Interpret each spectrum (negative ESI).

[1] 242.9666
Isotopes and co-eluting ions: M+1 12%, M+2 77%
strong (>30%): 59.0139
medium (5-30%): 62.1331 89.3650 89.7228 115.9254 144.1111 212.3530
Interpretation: Ion formula probably C9H8BrO3-. (p = 0.52). It comes off at 385 s. CE 77.
Peak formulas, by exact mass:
  59.0139 C2H3O2-
Chance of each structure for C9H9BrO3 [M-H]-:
  (3-bromo-4-hydroxyphenyl)methyl acetate, CC(=O)OCc1ccc(O)c(Br)c1: 15%
  none of these: 85%

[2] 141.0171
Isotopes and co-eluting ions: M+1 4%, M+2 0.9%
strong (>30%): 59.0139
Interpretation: Ion formula probably C4H6NaO4-. Another ion of the same compound would help confirm this. (p = 0.75). It comes off at 383 s. CE 77.
Peak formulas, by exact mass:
  59.0139 C2H3O2- loss of C2H3NaO2

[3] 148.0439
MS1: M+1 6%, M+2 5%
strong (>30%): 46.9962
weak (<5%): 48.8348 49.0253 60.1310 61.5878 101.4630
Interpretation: Tentatively Methionine, CSCCC(N)C(=O)O (C5H11NO2S, [M-H]-). A better scan would help confirm this. (p = 0.56). It comes off at 384 s. CE 77.
Peak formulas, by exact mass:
  46.9962 CH3S-
Chance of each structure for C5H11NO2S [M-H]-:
  Methionine, CSCCC(N)C(=O)O: 56%
  none of these: 44%

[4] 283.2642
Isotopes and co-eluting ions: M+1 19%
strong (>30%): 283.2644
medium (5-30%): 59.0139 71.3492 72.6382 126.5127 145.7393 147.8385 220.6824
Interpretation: Ion formula C18H35O2-; adduct and structure open. A better scan would help confirm this. It comes off at 384 s. CE 77.

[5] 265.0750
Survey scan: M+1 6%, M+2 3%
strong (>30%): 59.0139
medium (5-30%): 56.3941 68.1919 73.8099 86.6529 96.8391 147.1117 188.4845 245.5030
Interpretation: Ion formula C10H17O6S-; adduct and structure open. A better scan would help confirm this. Some main peaks are unassigned, so the spectrum may be mixed. It comes off at 385 s. CE 77.

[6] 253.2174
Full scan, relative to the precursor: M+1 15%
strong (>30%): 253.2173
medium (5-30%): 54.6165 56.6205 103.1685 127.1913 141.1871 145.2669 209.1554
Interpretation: Ion formula C16H29O2-; adduct and structure open. A better scan would help confirm this. It comes off at 384 s. CE 77.

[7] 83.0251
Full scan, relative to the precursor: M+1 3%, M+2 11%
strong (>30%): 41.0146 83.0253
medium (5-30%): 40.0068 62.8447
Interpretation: Ion C3H3N2O-, likely [M-H]- of C3H4N2O; structure open. (p = 0.98). It comes off at 384 s. CE 77.
Chance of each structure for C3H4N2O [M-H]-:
  N-cyanoacetamide, CC(=O)NC#N: 45%
  none of these: 55%

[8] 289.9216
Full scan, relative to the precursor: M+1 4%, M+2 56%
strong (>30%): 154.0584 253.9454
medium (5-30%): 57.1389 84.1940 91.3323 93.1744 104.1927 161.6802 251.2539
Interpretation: Likely inorganic or metal-containing ion. A better scan would help confirm this. (p = 0.78). It comes off at 384 s. CE 77.

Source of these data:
Organism: Escherichia coli
MS platform: Thermo Orbitrap Exploris 240
Strain: clinical isolate
Dose: 4x MIC
Time: 0 h
Material: bacterial cell pellet
Project: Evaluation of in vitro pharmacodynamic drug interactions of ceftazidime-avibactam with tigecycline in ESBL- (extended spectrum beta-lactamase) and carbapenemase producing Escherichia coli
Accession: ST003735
